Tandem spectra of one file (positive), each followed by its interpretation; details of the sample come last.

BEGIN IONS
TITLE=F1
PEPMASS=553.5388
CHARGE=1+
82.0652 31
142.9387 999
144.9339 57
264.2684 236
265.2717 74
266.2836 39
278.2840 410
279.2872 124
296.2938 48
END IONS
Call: Ion formula C35H70NO3+; adduct and structure open. The selected precursor is its M+1 isotope peak. Retention 7.3 min.

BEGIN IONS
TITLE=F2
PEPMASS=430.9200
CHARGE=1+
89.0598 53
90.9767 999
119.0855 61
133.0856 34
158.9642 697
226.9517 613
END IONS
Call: Fragments with one fitting formula: 119.0855 C9H11+, 89.0598 C4H9O2+. Formula: undetermined. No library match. Retention 7.7 min.

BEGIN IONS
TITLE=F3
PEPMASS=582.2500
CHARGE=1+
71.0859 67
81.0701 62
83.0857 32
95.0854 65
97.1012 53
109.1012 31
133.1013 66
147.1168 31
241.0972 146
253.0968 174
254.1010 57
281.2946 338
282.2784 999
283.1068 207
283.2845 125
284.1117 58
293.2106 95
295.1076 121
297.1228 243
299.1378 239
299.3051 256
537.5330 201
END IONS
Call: Fragments with one fitting formula: 133.1013 C10H13+, 97.1012 C7H13+, 95.0854 C7H11+, 81.0701 C6H9+, 71.0859 C5H11+. Formula: undetermined. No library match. Retention 5.6 min.

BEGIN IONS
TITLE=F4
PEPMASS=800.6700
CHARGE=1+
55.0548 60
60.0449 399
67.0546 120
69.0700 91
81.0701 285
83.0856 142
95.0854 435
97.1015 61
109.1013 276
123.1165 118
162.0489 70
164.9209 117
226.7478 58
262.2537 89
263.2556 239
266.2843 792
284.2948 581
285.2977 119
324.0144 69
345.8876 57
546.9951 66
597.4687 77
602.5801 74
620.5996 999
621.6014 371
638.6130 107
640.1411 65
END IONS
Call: Fragments with one fitting formula: 123.1165 C9H15+, 109.1013 C8H13+, 97.1015 C7H13+, 95.0854 C7H11+, 83.0856 C6H11+, 81.0701 C6H9+, 69.0700 C5H9+, 67.0546 C5H7+, 60.0449 C2H6NO+, 55.0548 C4H7+. Formula: undetermined. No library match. Retention 7.6 min.

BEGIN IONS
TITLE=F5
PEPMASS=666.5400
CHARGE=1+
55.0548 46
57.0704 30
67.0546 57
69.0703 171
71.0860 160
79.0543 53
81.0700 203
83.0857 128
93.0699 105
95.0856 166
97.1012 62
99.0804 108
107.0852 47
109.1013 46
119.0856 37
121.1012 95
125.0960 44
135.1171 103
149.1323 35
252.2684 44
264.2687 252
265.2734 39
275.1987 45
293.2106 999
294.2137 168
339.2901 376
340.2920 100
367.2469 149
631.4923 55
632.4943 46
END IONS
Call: Fragments with one fitting formula: 135.1171 C10H15+, 121.1012 C9H13+, 97.1012 C7H13+, 95.0856 C7H11+, 93.0699 C7H9+, 83.0857 C6H11+, 81.0700 C6H9+, 79.0543 C6H7+, 71.0860 C5H11+, 69.0703 C5H9+, 67.0546 C5H7+. Formula: undetermined. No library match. Retention 6.0 min.

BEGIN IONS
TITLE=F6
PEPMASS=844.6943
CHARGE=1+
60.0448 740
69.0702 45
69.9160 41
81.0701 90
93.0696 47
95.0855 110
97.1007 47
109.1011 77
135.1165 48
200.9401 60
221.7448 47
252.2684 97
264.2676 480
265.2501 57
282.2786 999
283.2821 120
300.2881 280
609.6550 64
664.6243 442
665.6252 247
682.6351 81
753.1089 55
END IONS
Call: Fragments with one fitting formula: 109.1011 C8H13+, 95.0855 C7H11+, 81.0701 C6H9+, 60.0448 C2H6NO+. Formula: undetermined. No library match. Retention 7.6 min.

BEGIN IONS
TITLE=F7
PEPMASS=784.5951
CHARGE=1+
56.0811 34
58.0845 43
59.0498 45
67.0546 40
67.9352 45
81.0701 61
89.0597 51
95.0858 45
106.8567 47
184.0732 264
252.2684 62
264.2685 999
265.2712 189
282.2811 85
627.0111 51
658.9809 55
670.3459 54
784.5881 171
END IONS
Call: Likely the lipid HexCer 36:0;O4 (C42H83NO10, [M+Na]+). This ion alone may not settle the call. Confidence 0.86. Retention 6.3 min.
Assigned peaks: 59.0498 C3H7O+ | 67.0546 C5H7+ | 81.0701 C6H9+ | 95.0858 C7H11+ | 252.2684 C17H34N+ | 264.2685 C18H34N+ | 784.5881 precursor

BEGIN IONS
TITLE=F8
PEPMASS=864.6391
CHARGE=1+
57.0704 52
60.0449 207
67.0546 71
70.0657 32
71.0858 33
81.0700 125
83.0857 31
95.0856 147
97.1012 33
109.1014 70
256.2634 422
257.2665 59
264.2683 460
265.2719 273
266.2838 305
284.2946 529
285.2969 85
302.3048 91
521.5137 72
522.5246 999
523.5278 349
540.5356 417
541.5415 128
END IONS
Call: Tentatively the lipid Hex2Cer 34:0;O2 (C46H89NO13, [M+H]+). Confidence 0.59. Retention 6.2 min.
Assigned peaks: 57.0704 C4H9+ | 60.0449 C2H6NO+ | 67.0546 C5H7+ | 81.0700 C6H9+ | 95.0856 C7H11+ | 109.1014 C8H13+ | 256.2634 C16H34NO+ | 264.2683 C18H34N+ | 266.2838 C18H36N+ | 284.2946 C18H38NO+ | 302.3048 C18H40NO2+ | 522.5246 C34H68NO2+ | 540.5356 C34H70NO3+

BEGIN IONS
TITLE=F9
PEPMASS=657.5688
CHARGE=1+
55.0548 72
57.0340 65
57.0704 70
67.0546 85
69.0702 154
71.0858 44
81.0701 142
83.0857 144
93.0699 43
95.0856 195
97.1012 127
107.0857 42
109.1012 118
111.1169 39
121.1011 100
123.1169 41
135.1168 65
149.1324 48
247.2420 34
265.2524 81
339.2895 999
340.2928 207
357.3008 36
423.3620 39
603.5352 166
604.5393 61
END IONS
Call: Best ion formula, uncertain: C39H77O7+. Retention 5.9 min.
Assigned peaks: 55.0548 C4H7+ | 57.0340 C3H5O+ | 57.0704 C4H9+ | 67.0546 C5H7+ | 69.0702 C5H9+ | 71.0858 C5H11+ | 81.0701 C6H9+ | 83.0857 C6H11+ | 93.0699 C7H9+ | 95.0856 C7H11+ | 97.1012 C7H13+ | 107.0857 C8H11+ | 109.1012 C8H13+ | 121.1011 C9H13+ | 123.1169 C9H15+ | 135.1168 C10H15+ | 149.1324 C11H17+ | 265.2524 C18H33O+ | 339.2895 C21H39O3+ | 603.5352 C39H71O4+

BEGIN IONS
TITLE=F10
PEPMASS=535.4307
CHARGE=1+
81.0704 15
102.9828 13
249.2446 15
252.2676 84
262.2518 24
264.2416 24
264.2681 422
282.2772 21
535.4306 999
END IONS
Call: Tentative formulas, best first: C28H59N2O7+, score 0.19. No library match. Retention 6.8 min.

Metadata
Organism: Homo sapiens
MS platform: Q Exactive
Time: day 6
Method: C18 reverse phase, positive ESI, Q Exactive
Material: feces
Extract: ethanol-water (9:1)
Tags: SEED, untargeted metabolomics, fecal
